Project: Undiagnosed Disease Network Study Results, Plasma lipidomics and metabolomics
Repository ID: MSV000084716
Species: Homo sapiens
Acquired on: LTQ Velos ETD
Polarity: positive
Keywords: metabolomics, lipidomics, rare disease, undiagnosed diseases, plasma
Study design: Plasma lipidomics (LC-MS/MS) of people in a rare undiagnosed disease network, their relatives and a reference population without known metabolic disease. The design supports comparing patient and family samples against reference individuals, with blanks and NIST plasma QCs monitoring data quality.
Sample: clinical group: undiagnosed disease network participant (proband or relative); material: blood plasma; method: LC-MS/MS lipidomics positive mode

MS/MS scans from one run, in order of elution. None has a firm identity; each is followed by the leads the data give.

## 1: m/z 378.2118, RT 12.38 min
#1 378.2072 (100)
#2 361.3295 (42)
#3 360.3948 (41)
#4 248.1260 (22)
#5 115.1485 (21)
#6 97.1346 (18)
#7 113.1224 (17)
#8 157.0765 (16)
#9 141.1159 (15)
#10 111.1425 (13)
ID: By mass alone: 157.0765 C10H9N2+, 115.1485 C8H19+. No formula scored well. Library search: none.

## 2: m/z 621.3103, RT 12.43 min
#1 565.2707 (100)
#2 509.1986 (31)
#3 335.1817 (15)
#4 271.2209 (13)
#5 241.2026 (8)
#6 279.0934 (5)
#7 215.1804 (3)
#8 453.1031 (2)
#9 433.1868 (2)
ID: The ion is C33H51O7P2+. This scan alone may not settle the call. Some main peaks are unassigned, so the spectrum may be mixed.

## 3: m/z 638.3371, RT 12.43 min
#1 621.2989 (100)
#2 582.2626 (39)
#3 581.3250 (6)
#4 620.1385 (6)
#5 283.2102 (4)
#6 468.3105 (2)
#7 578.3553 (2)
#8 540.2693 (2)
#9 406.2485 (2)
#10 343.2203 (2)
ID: Ion formula probably C33H54NO7P2+. Another ion of the same compound would help confirm this.

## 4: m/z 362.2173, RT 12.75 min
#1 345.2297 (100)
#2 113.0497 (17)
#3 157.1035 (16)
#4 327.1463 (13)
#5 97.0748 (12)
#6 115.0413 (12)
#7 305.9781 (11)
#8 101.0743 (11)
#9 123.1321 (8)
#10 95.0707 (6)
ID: The ion is C17H32NO7+. This scan alone may not settle the call.

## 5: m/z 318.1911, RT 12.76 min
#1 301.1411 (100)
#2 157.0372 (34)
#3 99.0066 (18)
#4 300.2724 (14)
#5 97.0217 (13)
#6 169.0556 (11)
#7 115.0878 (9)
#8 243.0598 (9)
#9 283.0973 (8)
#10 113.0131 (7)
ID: The ion is C15H28NO6+. This scan alone may not settle the call. Some main peaks are unassigned, so the spectrum may be mixed.

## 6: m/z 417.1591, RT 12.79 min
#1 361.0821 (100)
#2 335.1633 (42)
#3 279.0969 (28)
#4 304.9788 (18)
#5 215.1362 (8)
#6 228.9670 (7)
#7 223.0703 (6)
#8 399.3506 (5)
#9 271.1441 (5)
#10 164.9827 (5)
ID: Ion formula probably C19H31O6P2+. This scan alone may not settle the call.

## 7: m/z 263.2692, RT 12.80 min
#1 132.1384 (100) = C7H18NO+
#2 104.9922 (10)
#3 245.1535 (6)
#4 245.2257 (4)
#5 245.1175 (4)
#6 203.1066 (3)
#7 146.1537 (2)
#8 123.0803 (2)
#9 217.1584 (2)
#10 123.1171 (2)
ID: Ion formula probably C14H35N2O2+.

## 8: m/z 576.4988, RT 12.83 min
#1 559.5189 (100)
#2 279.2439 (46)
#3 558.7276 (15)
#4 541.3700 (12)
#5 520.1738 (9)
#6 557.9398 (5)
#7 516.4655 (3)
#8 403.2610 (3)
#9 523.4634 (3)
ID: Ion formula probably C36H66NO4+. This scan alone may not settle the call. Some main peaks are unassigned, so the spectrum may be mixed.

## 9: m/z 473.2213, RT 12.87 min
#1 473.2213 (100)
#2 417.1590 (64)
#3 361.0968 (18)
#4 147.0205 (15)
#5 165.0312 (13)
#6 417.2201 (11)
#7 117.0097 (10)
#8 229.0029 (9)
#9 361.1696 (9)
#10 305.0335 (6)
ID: Precursor loses C4H8 to 417.1590. No formula scored well. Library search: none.

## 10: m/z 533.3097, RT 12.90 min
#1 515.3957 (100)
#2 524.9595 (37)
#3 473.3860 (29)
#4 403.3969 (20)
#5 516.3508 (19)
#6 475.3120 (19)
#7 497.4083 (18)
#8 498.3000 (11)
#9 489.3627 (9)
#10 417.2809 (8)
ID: Ion formula probably C30H45O8+. This scan alone may not settle the call.

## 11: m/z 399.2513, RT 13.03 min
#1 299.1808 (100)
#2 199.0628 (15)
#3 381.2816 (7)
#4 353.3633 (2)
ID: The ion is C18H40O7P+. This scan alone may not settle the call. Some main peaks are unassigned, so the spectrum may be mixed.

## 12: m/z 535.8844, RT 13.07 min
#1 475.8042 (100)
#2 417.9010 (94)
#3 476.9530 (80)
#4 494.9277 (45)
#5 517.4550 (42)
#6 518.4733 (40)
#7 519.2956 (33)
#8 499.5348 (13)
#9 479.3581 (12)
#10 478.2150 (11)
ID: Likely inorganic or metal-containing ion. This scan alone may not settle the call.

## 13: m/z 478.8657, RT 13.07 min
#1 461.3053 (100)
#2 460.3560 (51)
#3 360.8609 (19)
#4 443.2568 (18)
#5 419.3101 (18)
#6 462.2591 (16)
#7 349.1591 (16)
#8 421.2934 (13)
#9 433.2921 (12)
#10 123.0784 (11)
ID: Likely inorganic or metal-containing ion. This scan alone may not settle the call.

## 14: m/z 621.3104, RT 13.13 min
#1 621.3105 (100) = C33H51O7P2+ (precursor)
#2 117.0100 (18)
#3 565.2482 (18) = C29H43O7P2+ (loss of C4H8)
#4 509.1858 (16) = C25H35O7P2+
#5 377.0917 (12) = C15H23O7P2+
#6 535.2379 (8) = C28H41O6P2+ (loss of C5H10O)
#7 363.1727 (5) = C20H28O4P+
#8 479.1749 (4) = C24H33O6P2+
#9 453.1234 (4) = C21H27O7P2+
#10 321.0292 (4) = C11H15O7P2+
ID: C33H51O7P2+; most likely C33H50O7P2 as [M+H]+. No structure assigned. This scan alone may not settle the call.
Structure candidates for C33H50O7P2 [M+H]+, most likely first: CC(C)(C)c1ccc(OP2OCC3(CO2)COP(=O)(Oc2ccc(C(C)(C)C)cc2C(C)(C)C)OC3)c(C(C)(C)C)c1, p=0.29; CC(C)(C)c1ccc(OP2(=O)OCC3(CO2)COP(=O)(c2ccc(C(C)(C)C)cc2C(C)(C)C)OC3)c(C(C)(C)C)c1 (in silico), p=0.03; not listed, p=0.68

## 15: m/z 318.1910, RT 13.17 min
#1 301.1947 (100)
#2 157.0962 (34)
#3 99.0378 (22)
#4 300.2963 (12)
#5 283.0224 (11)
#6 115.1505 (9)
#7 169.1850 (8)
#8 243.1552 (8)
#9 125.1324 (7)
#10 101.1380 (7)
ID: The ion is C15H28NO6+. This scan alone may not settle the call. Some main peaks are unassigned, so the spectrum may be mixed.

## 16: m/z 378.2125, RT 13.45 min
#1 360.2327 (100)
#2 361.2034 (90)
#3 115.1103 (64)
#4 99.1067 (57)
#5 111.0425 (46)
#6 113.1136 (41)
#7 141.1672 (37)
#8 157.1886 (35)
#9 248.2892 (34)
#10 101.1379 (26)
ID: Ion formula probably C17H32NO8+. This scan alone may not settle the call.

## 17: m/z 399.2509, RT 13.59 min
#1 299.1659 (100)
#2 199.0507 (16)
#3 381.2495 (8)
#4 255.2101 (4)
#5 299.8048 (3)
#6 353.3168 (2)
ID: Ion formula probably C18H40O7P+. This scan alone may not settle the call. Some main peaks are unassigned, so the spectrum may be mixed.

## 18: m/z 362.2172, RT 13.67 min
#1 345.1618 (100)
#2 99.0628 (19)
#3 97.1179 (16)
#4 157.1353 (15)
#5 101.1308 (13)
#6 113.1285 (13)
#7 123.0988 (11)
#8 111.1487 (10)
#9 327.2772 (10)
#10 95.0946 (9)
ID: The ion is C17H32NO7+. This scan alone may not settle the call.

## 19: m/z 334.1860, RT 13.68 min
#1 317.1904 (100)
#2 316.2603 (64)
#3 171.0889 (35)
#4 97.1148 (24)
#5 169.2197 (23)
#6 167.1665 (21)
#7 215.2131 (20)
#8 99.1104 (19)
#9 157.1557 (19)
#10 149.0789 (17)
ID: The ion is C15H28NO7+. This scan alone may not settle the call.

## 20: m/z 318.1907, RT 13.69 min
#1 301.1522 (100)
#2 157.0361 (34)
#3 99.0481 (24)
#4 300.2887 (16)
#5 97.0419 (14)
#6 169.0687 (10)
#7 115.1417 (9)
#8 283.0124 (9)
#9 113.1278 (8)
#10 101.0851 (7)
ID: The ion is C15H28NO6+. This scan alone may not settle the call.

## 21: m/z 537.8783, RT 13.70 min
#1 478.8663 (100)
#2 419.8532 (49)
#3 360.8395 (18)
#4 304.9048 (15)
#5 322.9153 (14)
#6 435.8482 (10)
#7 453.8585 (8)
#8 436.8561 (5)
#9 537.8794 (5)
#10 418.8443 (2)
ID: Likely inorganic or metal-containing ion.

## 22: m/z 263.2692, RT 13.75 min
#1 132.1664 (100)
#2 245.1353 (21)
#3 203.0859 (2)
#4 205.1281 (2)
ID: Ion formula probably C14H35N2O2+. This scan alone may not settle the call. Some main peaks are unassigned, so the spectrum may be mixed.

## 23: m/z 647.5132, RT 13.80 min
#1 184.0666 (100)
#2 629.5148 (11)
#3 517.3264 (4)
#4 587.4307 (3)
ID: Ion formula probably C35H72N2O6P+. This scan alone may not settle the call.

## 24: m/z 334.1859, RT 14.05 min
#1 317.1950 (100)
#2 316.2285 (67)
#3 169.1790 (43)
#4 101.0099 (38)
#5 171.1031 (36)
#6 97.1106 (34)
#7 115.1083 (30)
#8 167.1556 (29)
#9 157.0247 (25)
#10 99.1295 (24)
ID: Ion formula probably C15H28NO7+. This scan alone may not settle the call.

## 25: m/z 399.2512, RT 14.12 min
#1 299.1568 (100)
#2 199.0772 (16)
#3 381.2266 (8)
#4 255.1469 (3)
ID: [M+H]+ of C18H39O7P; best candidate, uncertain: Tri(butoxyethyl)phosphate, CCCCOCCOP(=O)(OCCOCCCC)OCCOCCCC. Some main peaks are unassigned, so the spectrum may be mixed.

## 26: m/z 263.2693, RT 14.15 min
#1 132.1383 (100) = C7H18NO+
#2 104.9921 (9)
#3 245.1534 (5)
#4 245.2273 (3)
#5 245.1170 (3)
#6 123.0803 (3)
#7 203.1064 (3)
#8 217.1584 (3)
#9 245.1896 (2)
#10 109.1010 (2)
ID: Ion formula probably C14H35N2O2+.

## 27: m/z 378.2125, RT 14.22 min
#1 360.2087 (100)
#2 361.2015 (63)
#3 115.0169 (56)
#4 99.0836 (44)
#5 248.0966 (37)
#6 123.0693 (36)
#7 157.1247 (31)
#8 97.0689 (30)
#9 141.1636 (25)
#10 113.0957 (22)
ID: By mass alone: 141.1636 C10H21+. No formula scored well. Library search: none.

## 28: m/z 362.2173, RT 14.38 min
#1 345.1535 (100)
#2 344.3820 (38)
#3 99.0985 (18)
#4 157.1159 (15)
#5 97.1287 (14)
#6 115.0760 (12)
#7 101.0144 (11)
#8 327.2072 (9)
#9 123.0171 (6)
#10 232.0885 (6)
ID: The ion is C17H32NO7+. This scan alone may not settle the call.

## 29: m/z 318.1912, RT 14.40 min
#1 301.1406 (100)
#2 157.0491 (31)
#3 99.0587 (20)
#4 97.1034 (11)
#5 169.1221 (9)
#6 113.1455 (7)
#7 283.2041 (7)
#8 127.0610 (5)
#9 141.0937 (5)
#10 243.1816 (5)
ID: Ion formula probably C15H28NO6+. This scan alone may not settle the call. Some main peaks are unassigned, so the spectrum may be mixed.

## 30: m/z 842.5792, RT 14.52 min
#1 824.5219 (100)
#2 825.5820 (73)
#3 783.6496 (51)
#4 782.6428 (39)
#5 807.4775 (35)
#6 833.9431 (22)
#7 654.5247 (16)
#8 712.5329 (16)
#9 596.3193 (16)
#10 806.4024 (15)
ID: Ion formula probably C50H76N5O6+. Another ion of the same compound would help confirm this.
